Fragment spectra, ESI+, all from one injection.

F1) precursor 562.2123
127.0848 22
129.1006 12
133.0486 19 C5H9O4+
134.0471 20
156.0819 14
186.1288 11 C13H16N+
189.0917 19 C12H13O2+
225.0936 11
226.1221 14 C15H16NO+
234.1138 48 C13H16NO3+
240.1023 11 C15H14NO2+
252.1221 19 C13H18NO4+
262.1036 31
263.1119 11 C11H19O7+
280.1189 100 C14H18NO5+
280.1793 12
281.1176 34 C18H17O3+
346.2114 11
346.4007 11
348.0627 14
380.0032 14
401.0948 11
411.1992 12 C21H31O8+
412.1557 13
437.2151 11 C23H33O8+
460.3732 14
496.9757 11
540.0292 13
Best ion formula, uncertain: C24H36NO14+. A better scan would help confirm this. It comes off at 71 s.

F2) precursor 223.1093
77.0391 7 C6H5+
82.0638 6
83.9742 6
84.0542 8
84.0803 6 C5H10N+
85.0413 7
100.0759 6 C5H10NO+
103.0542 29 C8H7+
107.0481 30
115.0515 6
120.0808 100 C8H10N+
126.9520 6
128.0679 6
130.0620 10
132.0411 8
132.0833 5
135.9766 6
136.9258 7
149.0222 6
151.0857 7 C8H11N2O+
158.0596 23 C10H8NO+
160.0693 6
175.0314 6
176.0647 6
179.9528 6
180.1407 8
194.0994 6
200.0302 5
C11H15N2O3+; most likely C11H14N2O3 as [M+H]+. No structure assigned. A better scan would help confirm this. It comes off at 73 s.

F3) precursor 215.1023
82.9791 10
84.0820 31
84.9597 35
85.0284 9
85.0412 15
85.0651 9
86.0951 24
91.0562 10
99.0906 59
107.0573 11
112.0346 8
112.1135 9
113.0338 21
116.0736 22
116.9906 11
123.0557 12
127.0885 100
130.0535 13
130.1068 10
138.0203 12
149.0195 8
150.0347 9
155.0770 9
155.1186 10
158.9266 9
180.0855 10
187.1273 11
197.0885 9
Best ion formula, uncertain: C9H15N2O4+. Some main peaks are unassigned, so the spectrum may be mixed. It comes off at 73 s.

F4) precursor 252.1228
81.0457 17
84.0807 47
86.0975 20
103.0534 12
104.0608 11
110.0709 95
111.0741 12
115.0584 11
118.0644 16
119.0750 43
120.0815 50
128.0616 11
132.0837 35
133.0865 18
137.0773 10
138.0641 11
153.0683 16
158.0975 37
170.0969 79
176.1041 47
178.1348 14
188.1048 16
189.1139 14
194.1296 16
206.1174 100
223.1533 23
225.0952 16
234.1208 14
C13H18NO4+; most likely C13H17NO4 as [M+H]+. No structure assigned. It comes off at 75 s.

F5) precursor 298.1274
84.0815 19 C5H10N+
86.0938 11
87.0326 16
103.0547 20 C8H7+
105.0693 11 C8H9+
107.0467 14
119.0726 16 C8H9N+•
120.0797 94
130.0686 15
131.0531 28
132.0793 47
139.0859 12
144.0817 33 C10H10N+
156.0815 25 C11H10N+
162.0910 12 C10H12NO+
176.0683 14
176.1112 18
177.1039 11
186.0892 10
204.1003 21
216.1016 23 C13H14NO2+
232.0971 40 C13H14NO3+
234.1120 100 C13H16NO3+
235.1146 20
250.1077 19 C13H16NO4+
262.1070 26 C14H16NO4+
280.1219 32
289.0676 15
C14H20NO6+; most likely C14H19NO6 as [M+H]+. No structure assigned. It comes off at 75 s.
Structure candidates for C14H19NO6 [M+H]+, most likely first: O=C(O)C(Cc1ccccc1)NCC(=O)C(O)C(O)CO: 22%; O=C(O)C(Cc1ccccc1)NCC1(O)OCC(O)C1O: 10%; O=CC(NC(Cc1ccccc1)C(=O)O)C(O)C(O)CO (in silico): 3%; something else: 65%

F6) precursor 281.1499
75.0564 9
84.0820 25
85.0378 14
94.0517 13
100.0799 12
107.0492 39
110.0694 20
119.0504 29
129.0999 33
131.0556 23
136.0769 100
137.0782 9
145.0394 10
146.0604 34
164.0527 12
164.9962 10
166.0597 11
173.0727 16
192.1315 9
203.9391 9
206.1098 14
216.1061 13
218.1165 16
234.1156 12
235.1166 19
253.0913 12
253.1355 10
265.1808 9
Best ion formula, uncertain: C14H21N2O4+. It comes off at 77 s.

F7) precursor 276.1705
84.0452 22 C4H6NO+
84.0805 100 C5H10N+
86.0636 14
86.0973 24 C5H12N+
91.0543 49 C7H7+
107.0495 23 C7H7O+
110.0234 13 C5H4NO2+
110.0718 34 C5H8N3+
117.0748 17
118.0755 15
119.0745 32
120.0812 43 C8H10N+
129.1025 31 C6H13N2O+
146.0596 28 C9H8NO+
158.0609 14 C10H8NO+
163.0540 18
175.0865 74 C10H11N2O+
177.9099 14
193.0954 13
198.1284 17 C14H16N+
204.0905 19 C11H12N2O2+•
213.1393 18 C14H17N2+
214.1228 13 C14H16NO+
219.0715 16
231.1235 20
231.1549 14
237.1330 19
259.1415 87
Best ion formula, uncertain: C15H22N3O2+. It comes off at 77 s.

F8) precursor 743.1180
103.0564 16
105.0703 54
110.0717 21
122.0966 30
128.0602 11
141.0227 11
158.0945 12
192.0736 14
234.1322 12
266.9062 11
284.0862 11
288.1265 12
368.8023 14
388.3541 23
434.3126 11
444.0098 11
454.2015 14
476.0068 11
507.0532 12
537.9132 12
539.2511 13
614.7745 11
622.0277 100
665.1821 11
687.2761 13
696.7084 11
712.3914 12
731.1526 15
Fragments with one fitting formula: 122.0966 C8H12N+, 105.0703 C8H9+. No formula scored well. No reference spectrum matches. It comes off at 78 s.

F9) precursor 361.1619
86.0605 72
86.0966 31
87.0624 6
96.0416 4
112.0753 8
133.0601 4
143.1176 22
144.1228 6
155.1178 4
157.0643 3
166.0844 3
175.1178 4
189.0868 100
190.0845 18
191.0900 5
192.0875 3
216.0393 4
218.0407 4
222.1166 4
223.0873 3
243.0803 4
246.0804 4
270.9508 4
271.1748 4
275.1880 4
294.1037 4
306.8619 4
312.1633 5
Fragments with one fitting formula: 86.0966 C5H12N+, 86.0605 C4H8NO+. Often a marker: 86.0966 (leucine or isoleucine immonium); isomers are possible. No formula scored well. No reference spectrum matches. It comes off at 82 s.

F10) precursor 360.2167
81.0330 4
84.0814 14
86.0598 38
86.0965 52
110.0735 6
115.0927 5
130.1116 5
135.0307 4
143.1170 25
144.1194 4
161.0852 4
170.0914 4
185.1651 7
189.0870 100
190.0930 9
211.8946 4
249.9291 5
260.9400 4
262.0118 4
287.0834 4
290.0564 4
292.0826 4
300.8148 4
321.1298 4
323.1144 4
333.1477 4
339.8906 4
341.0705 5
Best ion formula, uncertain: C21H30NO4+. A better scan would help confirm this. Some main peaks are unassigned, so the spectrum may be mixed. It comes off at 83 s.

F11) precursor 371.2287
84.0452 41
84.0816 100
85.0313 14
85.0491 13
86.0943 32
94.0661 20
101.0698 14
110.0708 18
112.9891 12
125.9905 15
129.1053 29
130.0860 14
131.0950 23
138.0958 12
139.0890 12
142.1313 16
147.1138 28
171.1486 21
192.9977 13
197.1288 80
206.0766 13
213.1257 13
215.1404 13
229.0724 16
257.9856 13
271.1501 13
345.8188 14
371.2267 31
The ion is C17H31N4O5+. It comes off at 84 s.

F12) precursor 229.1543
84.0429 5
84.0803 12 C5H10N+
85.0388 10 C3H5N2O+
86.0966 100 C5H12N+
87.0206 7
87.0926 5 C4H11N2+
100.9321 10
105.9344 7
110.0748 12
113.1077 10 C6H13N2+
113.9647 8
120.0781 5
121.0662 13
123.0041 6
124.0776 7
130.1043 6
133.0310 12
136.9289 8
141.1033 22
144.0432 6
159.9610 6
182.1538 5
184.9668 5
185.9349 6
194.9227 9
200.1464 6
211.1083 10
229.1564 19 C11H21N2O3+ (precursor)
Best ion formula, uncertain: C11H21N2O3+. It comes off at 89 s.

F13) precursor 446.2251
82.0634 11
84.0801 14 C5H10N+
86.0590 60
86.0961 10 C5H12N+
87.0616 10
143.0795 34
143.1172 40 C7H15N2O+
144.1267 19
145.0665 10
166.0470 11
171.0746 44 C5H9N5O2+•
181.0166 11
216.0206 11
267.0898 11 C16H13NO3+•
271.1740 12
276.1180 100 C10H18N3O6+
277.1163 18
285.2033 17
296.0625 11
307.0238 11
315.1847 11
319.0095 12
342.1183 12 C15H20NO8+
345.1718 11
350.1758 10
381.3319 13
415.1070 11
443.2084 11
C18H32N5O8+; most likely C18H31N5O8 as [M+H]+. No structure assigned. A better scan would help confirm this. It comes off at 90 s.

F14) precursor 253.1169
84.0814 9 C5H10N+
85.0266 3
95.0628 3
97.0784 3
103.0533 12 C8H7+
105.0691 3
107.0487 11 C7H7O+
111.0827 4
120.0813 100 C8H10N+
121.0839 4
129.0993 3
134.0610 3
134.9433 4
140.9155 3
145.0867 3
146.0945 5
148.0908 3
152.0837 3
155.0096 3
162.0914 5 C10H12NO+
166.0870 18 C9H12NO2+
167.0956 5
170.0575 5
216.9343 4
225.1429 3
226.1251 3
226.1823 3
238.0496 3
[M+H]+ of C12H16N2O4; a weak lead is Ser-phe, NC(CO)C(=O)NC(Cc1ccccc1)C(=O)O or something close to it. A better scan would help confirm this. It comes off at 93 s.
Structure candidates for C12H16N2O4 [M+H]+, most likely first: Ser-phe, NC(CO)C(=O)NC(Cc1ccccc1)C(=O)O: 16%; H-Phe-Ser-OH, NC(Cc1ccccc1)C(=O)NC(CO)C(=O)O: 3%; something else: 81%

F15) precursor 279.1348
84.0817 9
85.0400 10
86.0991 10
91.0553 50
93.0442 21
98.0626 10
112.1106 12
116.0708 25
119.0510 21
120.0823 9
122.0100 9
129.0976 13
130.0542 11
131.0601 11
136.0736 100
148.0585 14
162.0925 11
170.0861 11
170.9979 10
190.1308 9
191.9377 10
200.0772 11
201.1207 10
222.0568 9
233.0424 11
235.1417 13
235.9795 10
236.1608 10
The ion is C14H19N2O4+. A better scan would help confirm this. It comes off at 93 s.

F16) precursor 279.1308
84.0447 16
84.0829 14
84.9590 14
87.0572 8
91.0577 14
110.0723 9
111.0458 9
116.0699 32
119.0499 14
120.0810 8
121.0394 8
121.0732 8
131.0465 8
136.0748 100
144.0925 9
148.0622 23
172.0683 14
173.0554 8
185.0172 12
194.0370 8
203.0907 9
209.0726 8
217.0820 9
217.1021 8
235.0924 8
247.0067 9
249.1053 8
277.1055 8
Fragments with one fitting formula: 173.0554 C6H9N2O4+, 120.0810 C8H10N+, 116.0699 C5H10NO2+, 84.0447 C4H6NO+. Often a marker: 84.0447 (glutamate or glutamine fragment); isomers are possible. No formula scored well. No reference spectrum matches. It comes off at 95 s.

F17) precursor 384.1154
96.0446 11 C5H6NO+
110.0590 11 C4H6N4+•
116.0703 25 C5H10NO2+
119.0526 14
125.1116 11
127.0863 40 C6H11N2O+
130.0964 12
135.0289 13 C4H7O5+
136.0705 42
141.0987 12
162.0770 50
188.0580 37 C10H8N2O2+•
192.0481 11
206.0660 22
213.1253 11 C13H15N3+•
215.1351 21
216.1507 11
234.0629 28 C9H8N5O3+
238.0836 13
246.0220 13 C6H6N4O7+•
252.0708 100 C8H14NO8+
267.1482 12
310.9971 13
311.9143 19
313.1984 16
335.8728 12
339.1743 14
359.8713 12
Tentatively S-N6-succinyladenosine, O=C(O)CC(Nc1ncnc2c1ncn2C1OC(CO)C(O)C1O)C(=O)O (C14H17N5O8, [M+H]+). It comes off at 96 s.
Structure candidates for C14H17N5O8 [M+H]+, most likely first: S-N6-succinyladenosine, O=C(O)CC(Nc1ncnc2c1ncn2C1OC(CO)C(O)C1O)C(=O)O: 51%; Nc1nc2c(c(=O)[nH]1)n(CC=CC(=O)O)c(=O)n2C1OC(CO)C(O)C1O: 8%; O=C(O)CN(CC(=O)O)c1ncnc2c1ncn2C1OC(CO)C(O)C1O: 4%; something else: 37%

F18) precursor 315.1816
84.0443 17 C4H6NO+
84.0810 51 C5H10N+
84.9591 15
85.0401 8 C3H5N2O+
86.0968 39 C5H12N+
88.0411 8
102.0551 10 C4H8NO2+
110.0707 16 C5H8N3+
111.0736 6
114.0936 7
122.0703 5
129.1019 27 C6H13N2O+
130.0647 100 C9H8N+
131.0666 14
132.0784 8
132.1019 7 C6H14NO2+
136.0603 9
136.0739 9
143.1171 6 C7H15N2O+
152.0703 5 C8H10NO2+
166.0530 5
167.0791 14
169.0975 32 C8H13N2O2+
173.1303 7
174.9003 6
186.1243 6 C8H16N3O2+
298.1532 6 C17H20N3O2+
315.1850 7 C17H23N4O2+ (precursor)
Best ion formula, uncertain: C17H23N4O2+. It comes off at 98 s.

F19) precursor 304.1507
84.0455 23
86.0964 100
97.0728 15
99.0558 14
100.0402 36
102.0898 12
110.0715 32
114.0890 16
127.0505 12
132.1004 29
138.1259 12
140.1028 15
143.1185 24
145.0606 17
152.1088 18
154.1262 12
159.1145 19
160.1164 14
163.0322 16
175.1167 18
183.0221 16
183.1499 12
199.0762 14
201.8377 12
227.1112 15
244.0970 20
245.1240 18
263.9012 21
Best ion formula, uncertain: C12H22N3O6+. A better scan would help confirm this. It comes off at 103 s.

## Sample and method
Acquired on: maXis
Preparation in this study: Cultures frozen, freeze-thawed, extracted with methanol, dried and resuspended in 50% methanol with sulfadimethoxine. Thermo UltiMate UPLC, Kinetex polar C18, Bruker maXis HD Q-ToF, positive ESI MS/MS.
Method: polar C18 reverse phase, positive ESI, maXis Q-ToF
Extract: methanol
Run type: medium control
Strain: Propionibacterium acnes HL060PA1
Time: 72 h anaerobic incubation
Medium: fecal culture medium with bile salts
Project: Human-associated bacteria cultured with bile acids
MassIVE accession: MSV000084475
